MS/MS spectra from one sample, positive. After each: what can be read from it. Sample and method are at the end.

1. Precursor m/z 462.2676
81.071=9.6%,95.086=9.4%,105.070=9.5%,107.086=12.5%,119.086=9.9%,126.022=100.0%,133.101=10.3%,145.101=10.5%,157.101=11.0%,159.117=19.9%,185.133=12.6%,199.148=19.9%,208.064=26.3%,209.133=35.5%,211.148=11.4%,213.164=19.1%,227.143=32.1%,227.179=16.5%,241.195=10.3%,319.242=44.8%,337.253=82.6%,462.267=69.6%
Ion formula probably C26H40NO4S+. Estimated probability 0.64. Observed at 272 s.
Peak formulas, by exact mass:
81.071 = C6H9+
95.086 = C7H11+
105.070 = C8H9+
107.086 = C8H11+
119.086 = C9H11+
126.022 = C2H8NO3S+
133.101 = C10H13+
145.101 = C11H13+
157.101 = C12H13+
159.117 = C12H15+
185.133 = C14H17+
199.148 = C15H19+
208.064 = C7H14NO4S+
209.133 = C16H17+
211.148 = C16H19+
213.164 = C16H21+
227.143 = C16H19O+
241.195 = C18H25+
319.242 = C24H31+
337.253 = C24H33O+
462.267 = C26H40NO4S+ precursor

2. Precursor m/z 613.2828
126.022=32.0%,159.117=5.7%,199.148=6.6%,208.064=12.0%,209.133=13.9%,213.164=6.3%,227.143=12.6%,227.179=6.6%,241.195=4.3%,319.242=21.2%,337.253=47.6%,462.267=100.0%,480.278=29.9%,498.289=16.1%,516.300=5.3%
The ion is C26H49N2O10S2+. Class: Steroids and steroid derivatives. Estimated probability 0.97. Observed at 276 s.
Peak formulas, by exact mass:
126.022 = C2H8NO3S+
159.117 = C12H15+
199.148 = C15H19+
208.064 = C7H14NO4S+
213.164 = C16H21+
227.143 = C16H19O+
241.195 = C18H25+
516.300 = C26H46NO7S+ loss of H3NO3S

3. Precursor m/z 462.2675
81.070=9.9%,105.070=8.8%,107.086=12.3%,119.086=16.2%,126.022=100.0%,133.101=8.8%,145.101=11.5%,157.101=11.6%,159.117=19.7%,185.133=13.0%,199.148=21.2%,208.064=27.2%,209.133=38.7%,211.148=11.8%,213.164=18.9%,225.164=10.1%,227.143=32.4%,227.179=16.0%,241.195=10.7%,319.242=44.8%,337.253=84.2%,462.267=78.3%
Ion formula probably C26H40NO4S+. Estimated probability 0.64. Observed at 281 s.
Peak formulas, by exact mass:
81.070 = C6H9+
105.070 = C8H9+
107.086 = C8H11+
119.086 = C9H11+
126.022 = C2H8NO3S+
133.101 = C10H13+
145.101 = C11H13+
157.101 = C12H13+
159.117 = C12H15+
185.133 = C14H17+
199.148 = C15H19+
208.064 = C7H14NO4S+
209.133 = C16H17+
211.148 = C16H19+
213.164 = C16H21+
225.164 = C17H21+
227.143 = C16H19O+
241.195 = C18H25+
319.242 = C24H31+
337.253 = C24H33O+
462.267 = C26H40NO4S+ precursor

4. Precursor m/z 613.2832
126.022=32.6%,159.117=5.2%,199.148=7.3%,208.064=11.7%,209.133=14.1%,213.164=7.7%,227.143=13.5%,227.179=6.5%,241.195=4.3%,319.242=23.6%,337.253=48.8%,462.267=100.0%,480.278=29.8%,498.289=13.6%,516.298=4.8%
The ion is C26H49N2O10S2+. Class: Steroids and steroid derivatives. Estimated probability 0.99. Observed at 285 s.
Peak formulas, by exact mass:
126.022 = C2H8NO3S+
159.117 = C12H15+
199.148 = C15H19+
208.064 = C7H14NO4S+
213.164 = C16H21+
227.143 = C16H19O+
241.195 = C18H25+

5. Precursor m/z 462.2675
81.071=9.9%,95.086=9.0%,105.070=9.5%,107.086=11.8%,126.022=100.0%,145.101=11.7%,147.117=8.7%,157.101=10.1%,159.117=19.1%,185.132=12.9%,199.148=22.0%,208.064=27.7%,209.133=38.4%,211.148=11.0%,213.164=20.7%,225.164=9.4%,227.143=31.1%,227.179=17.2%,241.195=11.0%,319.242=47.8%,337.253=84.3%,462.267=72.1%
Ion formula probably C26H40NO4S+. Estimated probability 0.64. Observed at 288 s.
Peak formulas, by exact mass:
81.071 = C6H9+
95.086 = C7H11+
105.070 = C8H9+
107.086 = C8H11+
126.022 = C2H8NO3S+
145.101 = C11H13+
147.117 = C11H15+
157.101 = C12H13+
159.117 = C12H15+
185.132 = C14H17+
199.148 = C15H19+
208.064 = C7H14NO4S+
209.133 = C16H17+
211.148 = C16H19+
213.164 = C16H21+
225.164 = C17H21+
227.143 = C16H19O+
241.195 = C18H25+
319.242 = C24H31+
337.253 = C24H33O+
462.267 = C26H40NO4S+ precursor

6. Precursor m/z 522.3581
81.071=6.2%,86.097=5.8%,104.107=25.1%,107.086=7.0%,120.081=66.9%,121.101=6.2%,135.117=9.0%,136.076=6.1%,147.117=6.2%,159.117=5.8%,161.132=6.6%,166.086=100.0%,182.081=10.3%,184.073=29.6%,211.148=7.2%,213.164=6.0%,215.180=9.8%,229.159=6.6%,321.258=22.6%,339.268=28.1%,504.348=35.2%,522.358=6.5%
Likely Phenylalanine conjugated chenodeoxycholic acid, CC(CCC(=O)NC(Cc1ccccc1)C(=O)O)C1CCC2C3C(O)CC4CC(O)CCC4(C)C3CCC12C or a close isomer (C33H49NO5, [M+H-H2O]+). Class: Steroids and steroid derivatives. Estimated probability 0.77. Observed at 302 s.
Peak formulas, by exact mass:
81.071 = C6H9+
86.097 = C5H12N+
104.107 = C5H14NO+
107.086 = C8H11+
120.081 = C8H10N+
121.101 = C9H13+
135.117 = C10H15+
136.076 = C8H10NO+
147.117 = C11H15+
159.117 = C12H15+
161.132 = C12H17+
166.086 = C9H12NO2+
182.081 = C9H12NO3+
184.073 = C9H12O4+•
211.148 = C16H19+
213.164 = C16H21+
215.180 = C16H23+
229.159 = C16H21O+
321.258 = C24H33+
339.268 = C24H35O+
504.348 = C33H46NO3+ loss of H2O
522.358 = C33H48NO4+ precursor
Ranked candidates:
Phe-DCA, CC(CCC(=O)NC(Cc1ccccc1)C(=O)O)C1CCC2C3CCC4CC(O)CCC4(C)C3CC(O)C12C as [M+H-H2O]+ (0.10)
CC(CCC(=O)NC(Cc1ccccc1)C(=O)O)C1CCC2C3CC=C4CC(O)CCC4(C)C3CCC12C as [M+H]+ (0.09)
Phenylalanine conjugated chenodeoxycholic acid, CC(CCC(=O)NC(Cc1ccccc1)C(=O)O)C1CCC2C3C(O)CC4CC(O)CCC4(C)C3CCC12C as [M+H-H2O]+ (0.05)
something else (0.76)

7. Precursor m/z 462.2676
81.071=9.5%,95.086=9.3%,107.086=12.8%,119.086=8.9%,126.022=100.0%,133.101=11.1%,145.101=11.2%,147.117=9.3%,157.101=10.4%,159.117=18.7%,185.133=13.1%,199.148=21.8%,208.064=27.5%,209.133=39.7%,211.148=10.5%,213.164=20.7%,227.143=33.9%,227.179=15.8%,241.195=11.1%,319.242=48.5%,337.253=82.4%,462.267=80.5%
Ion formula probably C26H40NO4S+. Estimated probability 0.64. Observed at 305 s.
Peak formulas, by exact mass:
81.071 = C6H9+
95.086 = C7H11+
107.086 = C8H11+
119.086 = C9H11+
126.022 = C2H8NO3S+
133.101 = C10H13+
145.101 = C11H13+
147.117 = C11H15+
157.101 = C12H13+
159.117 = C12H15+
185.133 = C14H17+
199.148 = C15H19+
208.064 = C7H14NO4S+
209.133 = C16H17+
211.148 = C16H19+
213.164 = C16H21+
227.143 = C16H19O+
241.195 = C18H25+
319.242 = C24H31+
337.253 = C24H33O+
462.267 = C26H40NO4S+ precursor

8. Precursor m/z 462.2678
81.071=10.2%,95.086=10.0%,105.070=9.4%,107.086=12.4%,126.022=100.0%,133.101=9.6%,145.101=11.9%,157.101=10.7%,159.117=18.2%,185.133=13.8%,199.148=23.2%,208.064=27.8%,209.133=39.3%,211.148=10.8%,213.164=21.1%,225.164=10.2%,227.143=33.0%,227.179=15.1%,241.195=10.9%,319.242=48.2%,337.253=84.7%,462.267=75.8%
Ion formula probably C26H40NO4S+. Estimated probability 0.64. Observed at 315 s.
Peak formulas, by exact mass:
81.071 = C6H9+
95.086 = C7H11+
105.070 = C8H9+
107.086 = C8H11+
126.022 = C2H8NO3S+
133.101 = C10H13+
145.101 = C11H13+
157.101 = C12H13+
159.117 = C12H15+
185.133 = C14H17+
199.148 = C15H19+
208.064 = C7H14NO4S+
209.133 = C16H17+
211.148 = C16H19+
213.164 = C16H21+
225.164 = C17H21+
227.143 = C16H19O+
241.195 = C18H25+
319.242 = C24H31+
337.253 = C24H33O+
462.267 = C26H40NO4S+ precursor

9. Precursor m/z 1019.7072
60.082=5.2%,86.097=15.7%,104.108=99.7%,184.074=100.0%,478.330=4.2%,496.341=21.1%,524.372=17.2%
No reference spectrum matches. Formula: undetermined. By mass alone: 104.108 C5H14NO+, 86.097 C5H12N+. Often a marker: 104.108 (choline); isomers are possible. Observed at 331 s.

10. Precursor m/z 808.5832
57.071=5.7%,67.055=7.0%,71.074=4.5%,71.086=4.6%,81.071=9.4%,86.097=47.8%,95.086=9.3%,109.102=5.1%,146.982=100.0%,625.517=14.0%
Ion C44H84NNaO8P+, likely [M+Na]+ of C44H84NO8P; structure open. Class: Glycerophospholipids. Estimated probability 0.73. Observed at 333 s.
Peak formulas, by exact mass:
57.071 = C4H9+
67.055 = C5H7+
71.086 = C5H11+
81.071 = C6H9+
86.097 = C5H12N+
95.086 = C7H11+
109.102 = C8H13+
146.982 = C2H5NaO4P+

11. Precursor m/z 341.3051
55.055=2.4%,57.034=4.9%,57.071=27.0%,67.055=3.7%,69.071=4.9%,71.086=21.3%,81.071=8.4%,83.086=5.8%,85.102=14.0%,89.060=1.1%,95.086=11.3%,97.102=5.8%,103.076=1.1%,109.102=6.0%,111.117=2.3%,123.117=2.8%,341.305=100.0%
Likely the lipid MG 18:0 (C21H42O4, [M+H-H2O]+). Estimated probability 0.81. Observed at 334 s.
Peak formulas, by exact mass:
55.055 = C4H7+
57.034 = C3H5O+
57.071 = C4H9+
67.055 = C5H7+
69.071 = C5H9+
71.086 = C5H11+
81.071 = C6H9+
83.086 = C6H11+
85.102 = C6H13+
95.086 = C7H11+
97.102 = C7H13+
103.076 = C5H11O2+
109.102 = C8H13+
111.117 = C8H15+
123.117 = C9H15+
341.305 = C21H41O3+ precursor

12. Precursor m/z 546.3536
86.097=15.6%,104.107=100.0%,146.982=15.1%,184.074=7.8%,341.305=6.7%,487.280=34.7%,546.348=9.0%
Ion C26H54NNaO7P+, likely [M+Na]+ of C26H54NO7P; structure open. Class: Glycerophospholipids. Estimated probability 0.99. Observed at 336 s.
Peak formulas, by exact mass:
86.097 = C5H12N+
104.107 = C5H14NO+
146.982 = C2H5NaO4P+
341.305 = C21H41O3+
487.280 = C23H45NaO7P+ loss of C3H9N
546.348 = C26H54NNaO7P+ precursor

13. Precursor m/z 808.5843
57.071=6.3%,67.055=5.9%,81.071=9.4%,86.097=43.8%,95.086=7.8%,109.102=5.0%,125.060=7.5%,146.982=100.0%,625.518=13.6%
Ion C44H84NNaO8P+, likely [M+Na]+ of C44H84NO8P; structure open. Class: Glycerophospholipids. Estimated probability 0.72. Observed at 342 s.
Peak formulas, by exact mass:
57.071 = C4H9+
67.055 = C5H7+
81.071 = C6H9+
86.097 = C5H12N+
95.086 = C7H11+
109.102 = C8H13+
125.060 = C7H9O2+
146.982 = C2H5NaO4P+

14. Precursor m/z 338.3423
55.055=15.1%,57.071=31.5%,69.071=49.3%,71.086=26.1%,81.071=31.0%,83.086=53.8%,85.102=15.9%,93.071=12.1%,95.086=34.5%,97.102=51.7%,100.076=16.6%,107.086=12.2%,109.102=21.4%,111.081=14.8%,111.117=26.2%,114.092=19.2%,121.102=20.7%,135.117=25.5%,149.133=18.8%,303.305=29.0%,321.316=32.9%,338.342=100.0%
Ion C22H44NO+, likely [M+H]+ of C22H43NO; structure open. Class: Fatty Acyls. Estimated probability 0.95. Observed at 345 s.
Peak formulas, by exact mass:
55.055 = C4H7+
57.071 = C4H9+
69.071 = C5H9+
71.086 = C5H11+
81.071 = C6H9+
83.086 = C6H11+
85.102 = C6H13+
93.071 = C7H9+
95.086 = C7H11+
97.102 = C7H13+
100.076 = C5H10NO+
107.086 = C8H11+
109.102 = C8H13+
111.081 = C7H11O+
111.117 = C8H15+
114.092 = C6H12NO+
121.102 = C9H13+
135.117 = C10H15+
149.133 = C11H17+
303.305 = C22H39+ loss of H2O + NH3
321.316 = C22H41O+ loss of NH3
338.342 = C22H44NO+ precursor

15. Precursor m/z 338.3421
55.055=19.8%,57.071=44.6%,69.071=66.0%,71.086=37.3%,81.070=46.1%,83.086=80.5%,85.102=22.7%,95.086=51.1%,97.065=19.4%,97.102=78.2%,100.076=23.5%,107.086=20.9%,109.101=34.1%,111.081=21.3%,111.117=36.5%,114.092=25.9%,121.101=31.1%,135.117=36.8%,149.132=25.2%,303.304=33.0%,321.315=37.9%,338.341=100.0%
Ion C22H44NO+, likely [M+H]+ of C22H43NO; structure open. Class: Fatty Acyls. Estimated probability 0.96. Observed at 359 s.
Peak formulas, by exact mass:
55.055 = C4H7+
57.071 = C4H9+
69.071 = C5H9+
71.086 = C5H11+
81.070 = C6H9+
83.086 = C6H11+
85.102 = C6H13+
95.086 = C7H11+
97.065 = C6H9O+
97.102 = C7H13+
100.076 = C5H10NO+
107.086 = C8H11+
109.101 = C8H13+
111.081 = C7H11O+
111.117 = C8H15+
114.092 = C6H12NO+
121.101 = C9H13+
135.117 = C10H15+
149.132 = C11H17+
303.304 = C22H39+ loss of H2O + NH3
321.315 = C22H41O+ loss of NH3
338.341 = C22H44NO+ precursor

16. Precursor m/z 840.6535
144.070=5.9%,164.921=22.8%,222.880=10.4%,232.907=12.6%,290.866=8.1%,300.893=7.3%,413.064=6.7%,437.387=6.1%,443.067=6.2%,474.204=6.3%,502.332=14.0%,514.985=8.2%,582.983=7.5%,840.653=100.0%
The ion is C46H91NNaO10+. Another ion of the same compound would help confirm this. Observed at 411 s.

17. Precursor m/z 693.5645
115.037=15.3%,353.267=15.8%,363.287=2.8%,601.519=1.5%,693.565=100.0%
Ion formula probably C40H78NaO7+. Estimated probability 0.51. Observed at 413 s.
Peak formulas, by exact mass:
115.037 = C3H8NaO3+
353.267 = C19H38NaO4+
363.287 = C21H40NaO3+
693.565 = C40H78NaO7+ precursor

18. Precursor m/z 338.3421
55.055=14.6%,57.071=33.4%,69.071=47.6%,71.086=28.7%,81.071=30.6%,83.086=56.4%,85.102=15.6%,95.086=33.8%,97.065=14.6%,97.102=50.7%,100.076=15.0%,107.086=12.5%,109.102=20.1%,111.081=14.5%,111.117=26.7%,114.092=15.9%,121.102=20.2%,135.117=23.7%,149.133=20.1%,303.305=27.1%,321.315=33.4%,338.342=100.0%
Ion C22H44NO+, likely [M+H]+ of C22H43NO; structure open. Class: Fatty Acyls. Estimated probability 0.95. Observed at 435 s.
Peak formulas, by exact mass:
55.055 = C4H7+
57.071 = C4H9+
69.071 = C5H9+
71.086 = C5H11+
81.071 = C6H9+
83.086 = C6H11+
85.102 = C6H13+
95.086 = C7H11+
97.065 = C6H9O+
97.102 = C7H13+
100.076 = C5H10NO+
107.086 = C8H11+
109.102 = C8H13+
111.081 = C7H11O+
111.117 = C8H15+
114.092 = C6H12NO+
121.102 = C9H13+
135.117 = C10H15+
149.133 = C11H17+
303.305 = C22H39+ loss of H2O + NH3
321.315 = C22H41O+ loss of NH3
338.342 = C22H44NO+ precursor

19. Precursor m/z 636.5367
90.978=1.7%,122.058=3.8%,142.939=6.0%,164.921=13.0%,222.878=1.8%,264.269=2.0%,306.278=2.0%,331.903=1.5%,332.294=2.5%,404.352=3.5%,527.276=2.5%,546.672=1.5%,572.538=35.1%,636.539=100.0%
Reads as inorganic or metal-containing ion. Estimated probability 0.65. Observed at 440 s.

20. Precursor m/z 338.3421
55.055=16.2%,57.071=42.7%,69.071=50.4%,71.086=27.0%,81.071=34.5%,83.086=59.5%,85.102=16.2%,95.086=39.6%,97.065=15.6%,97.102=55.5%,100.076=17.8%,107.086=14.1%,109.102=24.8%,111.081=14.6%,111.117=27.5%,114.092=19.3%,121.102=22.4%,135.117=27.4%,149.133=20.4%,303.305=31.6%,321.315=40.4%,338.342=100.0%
Ion C22H44NO+, likely [M+H]+ of C22H43NO; structure open. Class: Fatty Acyls. Estimated probability 0.96. Observed at 453 s.
Peak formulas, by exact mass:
55.055 = C4H7+
57.071 = C4H9+
69.071 = C5H9+
71.086 = C5H11+
81.071 = C6H9+
83.086 = C6H11+
85.102 = C6H13+
95.086 = C7H11+
97.065 = C6H9O+
97.102 = C7H13+
100.076 = C5H10NO+
107.086 = C8H11+
109.102 = C8H13+
111.081 = C7H11O+
111.117 = C8H15+
114.092 = C6H12NO+
121.102 = C9H13+
135.117 = C10H15+
149.133 = C11H17+
303.305 = C22H39+ loss of H2O + NH3
321.315 = C22H41O+ loss of NH3
338.342 = C22H44NO+ precursor

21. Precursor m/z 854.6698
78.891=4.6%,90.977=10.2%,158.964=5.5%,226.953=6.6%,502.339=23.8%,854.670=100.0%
The ion is C47H93NNaO10+. Another ion of the same compound would help confirm this. Observed at 460 s.

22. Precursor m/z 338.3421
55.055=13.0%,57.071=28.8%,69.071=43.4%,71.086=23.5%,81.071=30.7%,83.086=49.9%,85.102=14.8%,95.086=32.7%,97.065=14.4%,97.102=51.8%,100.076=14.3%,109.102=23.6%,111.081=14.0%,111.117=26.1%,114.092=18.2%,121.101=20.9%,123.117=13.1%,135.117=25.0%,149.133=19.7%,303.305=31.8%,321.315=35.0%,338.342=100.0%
Ion C22H44NO+, likely [M+H]+ of C22H43NO; structure open. Class: Fatty Acyls. Estimated probability 0.96. Observed at 461 s.
Peak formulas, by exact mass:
55.055 = C4H7+
57.071 = C4H9+
69.071 = C5H9+
71.086 = C5H11+
81.071 = C6H9+
83.086 = C6H11+
85.102 = C6H13+
95.086 = C7H11+
97.065 = C6H9O+
97.102 = C7H13+
100.076 = C5H10NO+
109.102 = C8H13+
111.081 = C7H11O+
111.117 = C8H15+
114.092 = C6H12NO+
121.101 = C9H13+
123.117 = C9H15+
135.117 = C10H15+
149.133 = C11H17+
303.305 = C22H39+ loss of H2O + NH3
321.315 = C22H41O+ loss of NH3
338.342 = C22H44NO+ precursor

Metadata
Organism: Mus musculus
Mass spectrometer: Q Exactive
Treatment: no spike-in
Material: feces
Genotype: ApoE knockout
Study: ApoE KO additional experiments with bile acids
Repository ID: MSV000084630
